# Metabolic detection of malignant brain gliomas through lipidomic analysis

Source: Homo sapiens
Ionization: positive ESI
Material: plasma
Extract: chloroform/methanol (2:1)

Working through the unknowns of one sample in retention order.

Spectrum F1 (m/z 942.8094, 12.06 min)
615.4985: 100.0 C39H67O5+ / 277.2161: 83.2 C18H29O2+ / 603.5354: 41.7 C39H71O4+ / 81.0705: 40.1 C6H9+ / 95.0860: 35.7 C7H11+ / 67.0551: 29.9 C5H7+ / 69.0707: 27.0 C5H9+ / 93.0705: 23.5 C7H9+ / 107.0858: 22.3 C8H11+ / 121.1015: 22.2 C9H13+
Annotation: Tentative composition C59H108NO7+.

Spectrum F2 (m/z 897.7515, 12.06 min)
615.4982: 100.0 / 277.2162: 84.1 / 81.0706: 43.0 C6H9+ / 95.0861: 36.5 C7H11+ / 67.0550: 33.1 C5H7+ / 603.5352: 32.8 / 69.0706: 30.8 C5H9+ / 93.0704: 30.7 C7H9+ / 616.5026: 27.6 / 107.0859: 25.6 C8H11+
Annotation: Tentative composition C55H102NaO7+.

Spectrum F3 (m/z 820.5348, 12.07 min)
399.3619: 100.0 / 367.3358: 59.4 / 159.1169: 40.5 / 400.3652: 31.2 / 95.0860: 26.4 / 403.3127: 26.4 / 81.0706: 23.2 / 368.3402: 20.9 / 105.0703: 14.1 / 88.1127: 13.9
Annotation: By mass alone: 105.0703 C8H9+, 95.0860 C7H11+, 88.1127 C5H14N+, 81.0706 C6H9+.

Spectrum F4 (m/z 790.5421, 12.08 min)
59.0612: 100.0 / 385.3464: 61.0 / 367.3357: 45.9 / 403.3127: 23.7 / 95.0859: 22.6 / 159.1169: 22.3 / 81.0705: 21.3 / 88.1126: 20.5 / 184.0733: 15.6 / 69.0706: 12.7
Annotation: By mass alone: 95.0859 C7H11+, 88.1126 C5H14N+, 81.0705 C6H9+, 69.0706 C5H9+, 59.0612 C2H7N2+.

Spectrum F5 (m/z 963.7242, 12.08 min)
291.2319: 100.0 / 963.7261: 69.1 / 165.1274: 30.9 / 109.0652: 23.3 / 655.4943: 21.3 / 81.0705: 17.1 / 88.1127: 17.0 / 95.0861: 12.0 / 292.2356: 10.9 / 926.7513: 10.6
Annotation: By mass alone: 95.0861 C7H11+, 88.1127 C5H14N+, 81.0705 C6H9+.

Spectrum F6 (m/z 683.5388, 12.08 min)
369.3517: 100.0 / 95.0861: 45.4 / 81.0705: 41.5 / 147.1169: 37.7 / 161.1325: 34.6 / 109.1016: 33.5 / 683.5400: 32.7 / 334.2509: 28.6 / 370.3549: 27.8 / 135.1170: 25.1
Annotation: By mass alone: 147.1169 C11H15+, 135.1170 C10H15+, 109.1016 C8H13+, 95.0861 C7H11+, 81.0705 C6H9+. Ranked ion formulas (unconfirmed): C47H71O3+, score 0.24.

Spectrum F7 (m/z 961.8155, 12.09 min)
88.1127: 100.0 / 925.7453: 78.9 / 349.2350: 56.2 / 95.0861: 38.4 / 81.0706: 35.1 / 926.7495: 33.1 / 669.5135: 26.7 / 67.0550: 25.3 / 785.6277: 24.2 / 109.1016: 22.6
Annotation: By mass alone: 109.1016 C8H13+, 95.0861 C7H11+, 88.1127 C5H14N+, 81.0706 C6H9+, 67.0550 C5H7+.

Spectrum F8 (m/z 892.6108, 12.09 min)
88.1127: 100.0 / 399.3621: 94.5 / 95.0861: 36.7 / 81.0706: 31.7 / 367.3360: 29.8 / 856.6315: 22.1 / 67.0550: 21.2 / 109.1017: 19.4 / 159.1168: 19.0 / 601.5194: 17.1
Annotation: By mass alone: 109.1017 C8H13+, 95.0861 C7H11+, 88.1127 C5H14N+, 81.0706 C6H9+, 67.0550 C5H7+.

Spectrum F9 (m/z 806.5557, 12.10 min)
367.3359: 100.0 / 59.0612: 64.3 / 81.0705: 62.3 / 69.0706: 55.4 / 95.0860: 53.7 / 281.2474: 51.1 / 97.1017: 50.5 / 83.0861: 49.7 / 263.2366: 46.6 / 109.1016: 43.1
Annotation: By mass alone: 109.1016 C8H13+, 97.1017 C7H13+, 95.0860 C7H11+, 83.0861 C6H11+, 81.0705 C6H9+, 69.0706 C5H9+, 59.0612 C2H7N2+.

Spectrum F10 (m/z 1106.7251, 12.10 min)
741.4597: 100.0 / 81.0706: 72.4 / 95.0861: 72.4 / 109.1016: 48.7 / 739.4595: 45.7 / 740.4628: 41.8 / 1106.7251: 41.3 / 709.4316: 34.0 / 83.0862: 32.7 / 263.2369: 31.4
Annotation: By mass alone: 109.1016 C8H13+, 95.0861 C7H11+, 83.0862 C6H11+, 81.0706 C6H9+.

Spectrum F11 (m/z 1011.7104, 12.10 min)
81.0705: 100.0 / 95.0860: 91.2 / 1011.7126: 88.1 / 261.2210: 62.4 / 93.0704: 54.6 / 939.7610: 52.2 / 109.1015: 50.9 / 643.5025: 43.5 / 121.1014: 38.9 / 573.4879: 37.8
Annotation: By mass alone: 121.1014 C9H13+, 109.1015 C8H13+, 95.0860 C7H11+, 93.0704 C7H9+, 81.0705 C6H9+.

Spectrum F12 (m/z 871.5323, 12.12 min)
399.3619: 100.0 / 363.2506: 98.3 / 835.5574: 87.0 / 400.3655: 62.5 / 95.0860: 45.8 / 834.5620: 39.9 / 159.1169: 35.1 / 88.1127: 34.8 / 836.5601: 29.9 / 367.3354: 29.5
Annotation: Precursor loses HCl to 835.5574. By mass alone: 95.0860 C7H11+, 88.1127 C5H14N+.

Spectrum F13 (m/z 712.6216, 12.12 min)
369.3516: 100.0 C27H45+ / 95.0861: 27.3 C7H11+ / 147.1169: 23.8 C11H15+ / 81.0705: 22.5 C6H9+ / 161.1325: 20.8 C12H17+ / 109.1016: 20.0 C8H13+ / 370.3552: 19.9 / 135.1171: 16.0 C10H15+ / 71.0863: 10.7 C5H11+ / 175.1483: 9.7 C13H19+
Annotation: [M+NH4]+ of C46H78O4; a weak lead is CCCCCCCCC=CCCCCCCCC(=O)OC(=O)OC1CCC2(C)C(=CCC3C2CCC2(C)C(C(C)CCCC(C)C)CCC32)C1 or something close to it.

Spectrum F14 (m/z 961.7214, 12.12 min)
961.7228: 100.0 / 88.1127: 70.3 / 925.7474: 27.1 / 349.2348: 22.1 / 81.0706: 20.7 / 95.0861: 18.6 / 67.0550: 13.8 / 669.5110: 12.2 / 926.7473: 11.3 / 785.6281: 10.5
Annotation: Precursor loses HCl to 925.7474. By mass alone: 95.0861 C7H11+, 88.1127 C5H14N+, 81.0706 C6H9+, 67.0550 C5H7+.

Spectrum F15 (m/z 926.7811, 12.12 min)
877.7276: 100.0 C57H97O6+ (CH7NO lost) / 81.0706: 87.9 C6H9+ / 95.0860: 70.5 C7H11+ / 67.0550: 64.6 C5H7+ / 93.0704: 47.2 C7H9+ / 878.7299: 43.4 / 79.0549: 39.1 C6H7+ / 597.4866: 37.3 C39H65O4+ / 74.0971: 35.7 / 109.1017: 35.3 C8H13+
Annotation: Tentative composition C58H104NO7+.

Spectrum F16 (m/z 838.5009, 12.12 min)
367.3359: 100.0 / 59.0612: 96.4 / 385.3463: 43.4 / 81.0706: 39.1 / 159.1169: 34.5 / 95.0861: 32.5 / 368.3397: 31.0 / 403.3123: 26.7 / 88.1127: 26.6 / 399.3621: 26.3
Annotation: By mass alone: 95.0861 C7H11+, 88.1127 C5H14N+, 81.0706 C6H9+, 59.0612 C2H7N2+.

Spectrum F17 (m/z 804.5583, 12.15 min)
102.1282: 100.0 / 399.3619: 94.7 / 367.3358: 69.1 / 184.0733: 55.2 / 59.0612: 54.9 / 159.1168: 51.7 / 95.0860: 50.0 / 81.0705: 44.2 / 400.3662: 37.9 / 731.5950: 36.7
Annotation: By mass alone: 102.1282 C6H16N+, 95.0860 C7H11+, 81.0705 C6H9+, 59.0612 C2H7N2+.

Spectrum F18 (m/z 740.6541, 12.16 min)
369.3515: 100.0 C27H45+ / 147.1168: 26.5 C11H15+ / 81.0705: 24.9 C6H9+ / 95.0861: 24.1 C7H11+ / 161.1324: 21.6 C12H17+ / 135.1170: 19.6 C10H15+ / 109.1016: 17.6 C8H13+ / 370.3552: 16.0 / 59.0611: 15.7 / 149.1326: 11.5 C11H17+
Annotation: Ion C48H86NO4+, likely [M+NH4]+ of C48H82O4; structure open.

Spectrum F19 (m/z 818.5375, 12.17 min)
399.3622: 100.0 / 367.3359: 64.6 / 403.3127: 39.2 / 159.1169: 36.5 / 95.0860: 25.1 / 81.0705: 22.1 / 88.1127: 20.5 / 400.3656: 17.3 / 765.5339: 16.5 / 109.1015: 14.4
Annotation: By mass alone: 109.1015 C8H13+, 95.0860 C7H11+, 88.1127 C5H14N+, 81.0705 C6H9+.

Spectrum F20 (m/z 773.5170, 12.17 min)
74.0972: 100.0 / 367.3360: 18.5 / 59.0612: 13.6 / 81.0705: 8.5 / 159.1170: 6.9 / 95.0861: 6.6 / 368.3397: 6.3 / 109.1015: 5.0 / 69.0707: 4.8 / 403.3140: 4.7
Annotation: By mass alone: 159.1170 C12H15+, 95.0861 C7H11+, 81.0705 C6H9+, 74.0972 C4H12N+, 59.0612 C2H7N2+.

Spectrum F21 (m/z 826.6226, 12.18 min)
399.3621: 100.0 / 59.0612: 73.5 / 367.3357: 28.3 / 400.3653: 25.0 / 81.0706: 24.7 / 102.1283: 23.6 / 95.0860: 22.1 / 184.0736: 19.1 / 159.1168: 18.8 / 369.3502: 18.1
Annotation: By mass alone: 102.1283 C6H16N+, 95.0860 C7H11+, 81.0706 C6H9+, 59.0612 C2H7N2+.

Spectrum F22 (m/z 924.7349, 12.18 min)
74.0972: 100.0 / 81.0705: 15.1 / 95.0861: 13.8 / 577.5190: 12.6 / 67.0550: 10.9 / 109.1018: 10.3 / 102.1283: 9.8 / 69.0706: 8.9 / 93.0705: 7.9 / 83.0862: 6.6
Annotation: By mass alone: 109.1018 C8H13+, 102.1283 C6H16N+, 95.0861 C7H11+, 93.0705 C7H9+, 83.0862 C6H11+, 81.0705 C6H9+, 74.0972 C4H12N+, 69.0706 C5H9+, 67.0550 C5H7+.

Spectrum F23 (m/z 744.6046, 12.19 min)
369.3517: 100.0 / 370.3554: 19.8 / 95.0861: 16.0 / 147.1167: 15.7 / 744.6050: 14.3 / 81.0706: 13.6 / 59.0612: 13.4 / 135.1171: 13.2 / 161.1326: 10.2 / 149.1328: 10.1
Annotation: By mass alone: 149.1328 C11H17+, 135.1171 C10H15+, 95.0861 C7H11+, 81.0706 C6H9+, 59.0612 C2H7N2+.

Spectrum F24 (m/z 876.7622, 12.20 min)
261.2211: 100.0 C18H29O+ / 95.0861: 82.2 C7H11+ / 81.0706: 73.4 C6H9+ / 549.4879: 72.6 C35H65O4+ / 67.0550: 59.9 C5H7+ / 93.0704: 58.8 C7H9+ / 827.7111: 44.6 C53H95O6+ (CH7NO lost) / 121.1015: 44.2 C9H13+ / 74.0971: 43.2 / 79.0549: 42.5 C6H7+
Annotation: Tentative composition C54H102NO7+.

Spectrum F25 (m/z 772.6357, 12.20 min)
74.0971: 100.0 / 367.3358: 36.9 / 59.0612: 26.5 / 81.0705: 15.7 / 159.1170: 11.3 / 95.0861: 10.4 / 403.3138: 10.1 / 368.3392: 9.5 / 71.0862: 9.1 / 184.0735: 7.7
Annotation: By mass alone: 159.1170 C12H15+, 95.0861 C7H11+, 81.0705 C6H9+, 74.0971 C4H12N+, 71.0862 C5H11+, 59.0612 C2H7N2+.

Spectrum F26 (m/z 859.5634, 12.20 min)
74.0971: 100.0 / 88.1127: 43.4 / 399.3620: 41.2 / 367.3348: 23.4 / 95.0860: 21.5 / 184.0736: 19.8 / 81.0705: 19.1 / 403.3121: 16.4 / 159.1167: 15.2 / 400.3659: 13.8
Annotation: By mass alone: 95.0860 C7H11+, 88.1127 C5H14N+, 81.0705 C6H9+, 74.0971 C4H12N+.

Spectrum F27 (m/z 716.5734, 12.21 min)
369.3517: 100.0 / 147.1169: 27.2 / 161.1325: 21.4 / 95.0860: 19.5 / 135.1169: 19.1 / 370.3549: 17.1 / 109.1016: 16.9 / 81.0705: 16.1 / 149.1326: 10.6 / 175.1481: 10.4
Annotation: By mass alone: 149.1326 C11H17+, 135.1169 C10H15+, 109.1016 C8H13+, 95.0860 C7H11+, 81.0705 C6H9+.

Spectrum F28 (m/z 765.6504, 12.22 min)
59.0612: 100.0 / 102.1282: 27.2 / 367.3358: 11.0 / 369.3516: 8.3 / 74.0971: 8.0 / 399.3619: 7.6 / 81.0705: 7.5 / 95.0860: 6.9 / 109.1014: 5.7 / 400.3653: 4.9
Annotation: By mass alone: 109.1014 C8H13+, 102.1282 C6H16N+, 95.0860 C7H11+, 81.0705 C6H9+, 74.0971 C4H12N+, 59.0612 C2H7N2+.

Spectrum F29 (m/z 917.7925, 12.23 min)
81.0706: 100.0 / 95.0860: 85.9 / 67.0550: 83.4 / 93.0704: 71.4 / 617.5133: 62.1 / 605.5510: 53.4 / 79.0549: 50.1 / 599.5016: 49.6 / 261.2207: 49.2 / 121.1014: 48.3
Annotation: Tentative composition C57H106NO7+. The selected precursor is its M+1 isotope peak.

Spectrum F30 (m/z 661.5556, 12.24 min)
369.3516: 100.0 C27H45+ / 147.1168: 41.0 C11H15+ / 95.0861: 31.6 C7H11+ / 161.1325: 30.2 C12H17+ / 109.1017: 26.4 C8H13+ / 81.0705: 25.8 C6H9+ / 135.1169: 22.9 C10H15+ / 661.5527: 21.9 precursor / 370.3546: 20.1 / 93.0704: 13.6 C7H9+
Annotation: Tentatively the lipid CE 18:4;O (C45H72O3, [M+H]+).
